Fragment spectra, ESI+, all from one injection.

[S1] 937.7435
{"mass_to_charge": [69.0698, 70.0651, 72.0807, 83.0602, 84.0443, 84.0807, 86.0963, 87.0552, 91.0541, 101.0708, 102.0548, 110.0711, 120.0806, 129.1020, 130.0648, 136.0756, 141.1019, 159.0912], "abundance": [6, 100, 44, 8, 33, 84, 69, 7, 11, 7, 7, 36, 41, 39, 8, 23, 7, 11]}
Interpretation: By mass alone: 120.0806 C8H10N+, 86.0963 C5H12N+, 84.0807 C5H10N+, 72.0807 C4H10N+, 70.0651 C4H8N+. Often a marker: 120.0806 (phenylalanine immonium), 86.0963 (leucine or isoleucine immonium), 84.0807 (lysine or pipecolate immonium); isomers are possible. Formula: undetermined. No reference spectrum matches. Eluted at 149 s.

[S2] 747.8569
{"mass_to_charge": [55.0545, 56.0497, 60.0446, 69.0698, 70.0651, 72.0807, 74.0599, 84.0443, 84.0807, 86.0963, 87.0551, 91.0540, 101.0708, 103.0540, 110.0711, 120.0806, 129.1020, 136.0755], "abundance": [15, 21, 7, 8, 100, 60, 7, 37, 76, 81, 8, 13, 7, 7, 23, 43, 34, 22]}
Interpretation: By mass alone: 120.0806 C8H10N+, 86.0963 C5H12N+, 84.0807 C5H10N+, 72.0807 C4H10N+, 70.0651 C4H8N+. Often a marker: 120.0806 (phenylalanine immonium), 86.0963 (leucine or isoleucine immonium), 84.0807 (lysine or pipecolate immonium); isomers are possible. Formula: undetermined. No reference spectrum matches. Eluted at 150 s.

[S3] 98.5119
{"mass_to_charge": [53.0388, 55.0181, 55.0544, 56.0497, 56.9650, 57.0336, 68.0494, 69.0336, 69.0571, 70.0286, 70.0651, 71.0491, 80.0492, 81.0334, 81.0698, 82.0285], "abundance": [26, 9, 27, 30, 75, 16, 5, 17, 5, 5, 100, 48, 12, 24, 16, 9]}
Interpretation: Formula: undetermined. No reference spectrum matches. Eluted at 145 s.

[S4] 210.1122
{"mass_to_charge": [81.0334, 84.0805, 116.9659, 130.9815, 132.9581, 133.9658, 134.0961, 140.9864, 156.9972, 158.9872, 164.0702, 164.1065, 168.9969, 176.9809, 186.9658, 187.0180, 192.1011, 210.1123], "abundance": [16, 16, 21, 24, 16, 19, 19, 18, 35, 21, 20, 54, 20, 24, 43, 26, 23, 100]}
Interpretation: Mass differences fit H2O to 192.1011, CH2O2 to 164.1065, C2H6O to 164.0702. Peaks explained: 192.1011 C11H14NO2+, 164.1065 C10H14NO+, 164.0702 C9H10NO2+. Tentative composition C11H16NO3+. Eluted at 46 s.

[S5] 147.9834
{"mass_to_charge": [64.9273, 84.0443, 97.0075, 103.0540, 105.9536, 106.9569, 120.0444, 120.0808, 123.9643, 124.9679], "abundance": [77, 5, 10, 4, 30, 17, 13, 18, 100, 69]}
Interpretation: Reads as inorganic or metal-containing ion. Eluted at 132 s.

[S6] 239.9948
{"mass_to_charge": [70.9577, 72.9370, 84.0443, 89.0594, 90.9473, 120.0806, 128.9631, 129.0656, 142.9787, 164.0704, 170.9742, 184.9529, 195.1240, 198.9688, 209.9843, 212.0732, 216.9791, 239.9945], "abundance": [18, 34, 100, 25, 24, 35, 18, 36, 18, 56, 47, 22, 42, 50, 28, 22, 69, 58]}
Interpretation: Reads as inorganic or metal-containing ion. Eluted at 66 s.

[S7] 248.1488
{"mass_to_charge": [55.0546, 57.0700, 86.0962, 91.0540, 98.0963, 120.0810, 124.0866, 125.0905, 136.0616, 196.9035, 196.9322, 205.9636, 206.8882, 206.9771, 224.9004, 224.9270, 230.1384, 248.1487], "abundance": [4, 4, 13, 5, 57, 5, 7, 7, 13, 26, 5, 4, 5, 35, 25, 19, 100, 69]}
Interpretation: Mass differences fit H2O to 230.1384, C6H10O5 to 86.0962. Peaks explained: 230.1384 C11H20NO4+, 98.0963 C6H12N+, 91.0540 C7H7+, 86.0962 C5H12N+. C11H22NO5+; most likely C11H21NO5 as [M+H]+. No structure assigned. Eluted at 124 s.
Chance of each structure for C11H21NO5 [M+H]+: OCC1OC(O)(CN2CCCCC2)C(O)C1O 28% | 2-(piperidin-1-ylmethyl)oxane-2,3,4,5-tetrol, OC1COC(O)(CN2CCCCC2)C(O)C1O 12% | OCC1(O)OC(CN2CCCCC2)C(O)C1O 6% | OC1OC(CN2CCCCC2)C(O)C(O)C1O (in silico) 4% | other 50%

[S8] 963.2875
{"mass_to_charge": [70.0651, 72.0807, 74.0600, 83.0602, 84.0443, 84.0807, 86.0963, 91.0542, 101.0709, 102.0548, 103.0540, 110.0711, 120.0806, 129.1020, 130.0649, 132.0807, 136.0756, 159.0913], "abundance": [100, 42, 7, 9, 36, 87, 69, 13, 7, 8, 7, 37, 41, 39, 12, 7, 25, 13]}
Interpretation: By mass alone: 120.0806 C8H10N+, 86.0963 C5H12N+, 84.0807 C5H10N+, 72.0807 C4H10N+, 70.0651 C4H8N+. Often a marker: 120.0806 (phenylalanine immonium), 86.0963 (leucine or isoleucine immonium), 84.0807 (lysine or pipecolate immonium); isomers are possible. Formula: undetermined. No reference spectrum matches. Eluted at 150 s.

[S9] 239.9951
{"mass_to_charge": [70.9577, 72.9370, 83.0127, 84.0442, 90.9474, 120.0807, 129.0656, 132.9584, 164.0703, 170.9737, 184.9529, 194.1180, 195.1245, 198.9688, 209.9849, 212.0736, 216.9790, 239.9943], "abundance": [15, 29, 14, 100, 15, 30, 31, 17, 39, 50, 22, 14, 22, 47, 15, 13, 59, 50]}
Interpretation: Reads as inorganic or metal-containing ion. Eluted at 36 s.

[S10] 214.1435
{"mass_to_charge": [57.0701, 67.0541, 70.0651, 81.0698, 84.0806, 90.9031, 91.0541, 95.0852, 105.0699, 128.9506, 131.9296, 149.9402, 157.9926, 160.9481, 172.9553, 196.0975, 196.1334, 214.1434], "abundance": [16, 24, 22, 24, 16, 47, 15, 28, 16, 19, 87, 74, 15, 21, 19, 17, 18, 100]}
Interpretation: Mass differences fit H2O to 196.1334. Tentative composition C11H20NO3+. Another ion of the same compound would help confirm this. Eluted at 139 s.

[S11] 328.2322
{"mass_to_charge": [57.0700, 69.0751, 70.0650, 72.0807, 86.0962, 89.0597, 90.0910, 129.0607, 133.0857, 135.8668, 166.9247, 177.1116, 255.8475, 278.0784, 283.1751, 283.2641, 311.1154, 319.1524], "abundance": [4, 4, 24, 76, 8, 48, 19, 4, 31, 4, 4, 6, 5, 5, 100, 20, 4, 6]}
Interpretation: Mass differences fit C2H7N to 283.1751. Tentative composition C14H34NO7+. Class: Organooxygen compounds. A better scan would help confirm this. Eluted at 132 s.

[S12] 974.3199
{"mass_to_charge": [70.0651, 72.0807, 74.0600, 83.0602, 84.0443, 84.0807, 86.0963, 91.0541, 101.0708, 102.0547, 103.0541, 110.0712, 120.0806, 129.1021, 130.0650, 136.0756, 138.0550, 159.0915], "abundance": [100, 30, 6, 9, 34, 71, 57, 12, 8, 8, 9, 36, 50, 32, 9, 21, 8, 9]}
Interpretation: By mass alone: 120.0806 C8H10N+, 110.0712 C5H8N3+, 86.0963 C5H12N+, 84.0807 C5H10N+, 70.0651 C4H8N+. Often a marker: 120.0806 (phenylalanine immonium), 110.0712 (histidine immonium), 86.0963 (leucine or isoleucine immonium); isomers are possible. Formula: undetermined. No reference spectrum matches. Eluted at 155 s.

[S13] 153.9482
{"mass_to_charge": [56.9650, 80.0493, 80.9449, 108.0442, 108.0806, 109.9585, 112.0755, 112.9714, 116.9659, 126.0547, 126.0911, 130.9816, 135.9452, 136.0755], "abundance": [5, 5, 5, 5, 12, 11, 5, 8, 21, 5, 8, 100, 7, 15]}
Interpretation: Mass differences fit CO2 to 109.9585. Formula: undetermined. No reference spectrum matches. Eluted at 76 s.

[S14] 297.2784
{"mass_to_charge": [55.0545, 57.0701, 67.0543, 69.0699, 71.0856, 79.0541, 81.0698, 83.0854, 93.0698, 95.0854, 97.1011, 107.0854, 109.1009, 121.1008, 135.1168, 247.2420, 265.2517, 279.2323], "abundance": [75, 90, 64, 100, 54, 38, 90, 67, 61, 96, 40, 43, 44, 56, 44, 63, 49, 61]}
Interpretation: Mass differences fit CH4O to 265.2517. Peaks explained: 95.0854 C7H11+, 83.0854 C6H11+, 81.0698 C6H9+, 69.0699 C5H9+, 57.0701 C4H9+, 55.0545 C4H7+. Tentatively the lipid FA 18:1 methyl ester (C19H36O2, [M+H]+). Eluted at 138 s.

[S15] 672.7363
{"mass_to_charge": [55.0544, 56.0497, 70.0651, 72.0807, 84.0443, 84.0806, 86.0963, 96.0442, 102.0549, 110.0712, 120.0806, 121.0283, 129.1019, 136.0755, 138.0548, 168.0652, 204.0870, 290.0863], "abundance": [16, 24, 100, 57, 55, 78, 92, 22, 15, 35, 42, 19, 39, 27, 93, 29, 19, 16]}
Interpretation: By mass alone: 138.0548 C7H8NO2+, 86.0963 C5H12N+, 84.0806 C5H10N+, 72.0807 C4H10N+, 70.0651 C4H8N+. Often a marker: 86.0963 (leucine or isoleucine immonium), 84.0806 (lysine or pipecolate immonium), 70.0651 (proline immonium); isomers are possible. Formula: undetermined. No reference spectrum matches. Eluted at 153 s.

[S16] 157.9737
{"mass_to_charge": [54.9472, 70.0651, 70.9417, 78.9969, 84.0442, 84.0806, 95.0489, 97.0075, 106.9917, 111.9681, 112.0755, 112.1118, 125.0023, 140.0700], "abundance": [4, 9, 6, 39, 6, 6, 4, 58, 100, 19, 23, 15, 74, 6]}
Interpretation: Mass differences fit CH2O2 to 111.9681. Formula: undetermined. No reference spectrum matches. Eluted at 57 s.

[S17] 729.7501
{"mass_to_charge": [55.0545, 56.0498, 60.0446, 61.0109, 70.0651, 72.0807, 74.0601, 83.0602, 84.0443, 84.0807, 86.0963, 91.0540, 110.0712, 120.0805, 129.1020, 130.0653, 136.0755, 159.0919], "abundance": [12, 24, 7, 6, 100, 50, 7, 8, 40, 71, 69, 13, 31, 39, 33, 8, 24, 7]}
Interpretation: By mass alone: 86.0963 C5H12N+, 84.0807 C5H10N+, 84.0443 C4H6NO+, 72.0807 C4H10N+, 70.0651 C4H8N+. Often a marker: 86.0963 (leucine or isoleucine immonium), 84.0807 (lysine or pipecolate immonium), 84.0443 (glutamate or glutamine fragment); isomers are possible. Formula: undetermined. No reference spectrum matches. Eluted at 152 s.

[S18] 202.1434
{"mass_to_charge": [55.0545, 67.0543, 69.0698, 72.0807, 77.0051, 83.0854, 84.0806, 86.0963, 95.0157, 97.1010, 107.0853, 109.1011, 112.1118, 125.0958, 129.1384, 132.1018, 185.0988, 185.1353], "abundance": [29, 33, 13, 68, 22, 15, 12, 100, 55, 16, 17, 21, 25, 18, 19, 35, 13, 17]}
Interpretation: Main product ions: 132.1018 C6H14NO2+, 86.0963 C5H12N+, 72.0807 C4H10N+. C10H20NO3+; most likely C10H19NO3 as [M+H]+. No structure assigned. Eluted at 143 s.

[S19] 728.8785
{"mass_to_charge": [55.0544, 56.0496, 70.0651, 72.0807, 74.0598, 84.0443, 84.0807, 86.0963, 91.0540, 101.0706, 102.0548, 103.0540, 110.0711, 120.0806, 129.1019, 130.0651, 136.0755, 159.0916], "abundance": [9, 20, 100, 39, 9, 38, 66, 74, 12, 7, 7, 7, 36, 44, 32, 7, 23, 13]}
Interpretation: By mass alone: 120.0806 C8H10N+, 86.0963 C5H12N+, 84.0807 C5H10N+, 72.0807 C4H10N+, 70.0651 C4H8N+. Often a marker: 120.0806 (phenylalanine immonium), 86.0963 (leucine or isoleucine immonium), 84.0807 (lysine or pipecolate immonium); isomers are possible. Formula: undetermined. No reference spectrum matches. Eluted at 154 s.

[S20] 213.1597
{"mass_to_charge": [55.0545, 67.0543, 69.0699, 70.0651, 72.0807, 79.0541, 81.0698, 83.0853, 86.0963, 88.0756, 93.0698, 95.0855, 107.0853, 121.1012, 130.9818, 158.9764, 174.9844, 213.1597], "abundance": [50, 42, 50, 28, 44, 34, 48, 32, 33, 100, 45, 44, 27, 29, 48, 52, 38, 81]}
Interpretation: Fragments: 88.0756 C4H10NO+, 69.0699 C5H9+, 55.0545 C4H7+. C11H21N2O2+; most likely C11H20N2O2 as [M+H]+. No structure assigned. Eluted at 35 s.

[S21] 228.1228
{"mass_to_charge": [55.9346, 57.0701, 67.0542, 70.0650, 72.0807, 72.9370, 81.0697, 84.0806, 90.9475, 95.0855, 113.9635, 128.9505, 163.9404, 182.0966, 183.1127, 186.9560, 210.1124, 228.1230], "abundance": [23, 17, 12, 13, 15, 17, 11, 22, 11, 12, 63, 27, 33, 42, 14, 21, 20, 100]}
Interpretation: Mass differences fit H2O to 210.1124. Tentative composition C11H18NO4+. The call may need more than this one scan. Eluted at 138 s.

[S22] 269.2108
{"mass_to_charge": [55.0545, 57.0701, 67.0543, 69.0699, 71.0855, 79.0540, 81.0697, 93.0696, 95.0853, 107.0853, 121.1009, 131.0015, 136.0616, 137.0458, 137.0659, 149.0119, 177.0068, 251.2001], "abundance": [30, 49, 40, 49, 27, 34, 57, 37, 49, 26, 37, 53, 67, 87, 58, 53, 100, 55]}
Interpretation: Mass differences fit H2O to 251.2001. Main product ions: 251.2001 C16H27O2+, 95.0853 C7H11+, 81.0697 C6H9+, 69.0699 C5H9+, 67.0543 C5H7+, 57.0701 C4H9+. The ion is C16H29O3+. Eluted at 27 s.

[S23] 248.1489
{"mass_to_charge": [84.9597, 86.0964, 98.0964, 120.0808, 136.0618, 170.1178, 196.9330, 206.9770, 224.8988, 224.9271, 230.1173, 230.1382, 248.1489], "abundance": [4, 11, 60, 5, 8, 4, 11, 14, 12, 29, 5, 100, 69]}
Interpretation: Mass differences fit H2O to 230.1382, C6H10O5 to 86.0964. Assigned ions: 230.1382 C11H20NO4+, 98.0964 C6H12N+, 86.0964 C5H12N+. C11H22NO5+; most likely C11H21NO5 as [M+H]+. No structure assigned. Eluted at 45 s.
Chance of each structure for C11H21NO5 [M+H]+: OCC1OC(O)(CN2CCCCC2)C(O)C1O 28% | 2-(piperidin-1-ylmethyl)oxane-2,3,4,5-tetrol, OC1COC(O)(CN2CCCCC2)C(O)C1O 12% | OCC1(O)OC(CN2CCCCC2)C(O)C1O 6% | OC1OC(CN2CCCCC2)C(O)C(O)C1O (in silico) 4% | other 50%

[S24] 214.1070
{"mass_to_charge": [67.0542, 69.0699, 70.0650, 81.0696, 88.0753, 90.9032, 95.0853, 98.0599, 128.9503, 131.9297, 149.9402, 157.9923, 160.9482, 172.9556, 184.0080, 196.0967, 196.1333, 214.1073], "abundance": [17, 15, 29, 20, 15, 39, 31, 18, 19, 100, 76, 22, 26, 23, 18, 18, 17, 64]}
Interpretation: Mass differences fit H2O to 196.0967. Peaks explained: 95.0853 C7H11+, 81.0696 C6H9+, 70.0650 C4H8N+. Tentative composition C10H16NO4+. Eluted at 138 s.

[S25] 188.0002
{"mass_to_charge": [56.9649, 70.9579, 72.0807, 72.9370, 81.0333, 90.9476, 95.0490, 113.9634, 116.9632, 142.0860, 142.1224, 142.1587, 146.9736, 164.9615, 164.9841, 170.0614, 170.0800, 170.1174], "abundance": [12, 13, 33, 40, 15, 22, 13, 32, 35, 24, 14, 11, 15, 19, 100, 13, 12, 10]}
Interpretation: Reads as inorganic or metal-containing ion. Eluted at 24 s.

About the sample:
Instrument: Q Exactive
Method: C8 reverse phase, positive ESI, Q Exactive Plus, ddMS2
Run type: blank
Data set: Mice GIMap Stomach Positive
MassIVE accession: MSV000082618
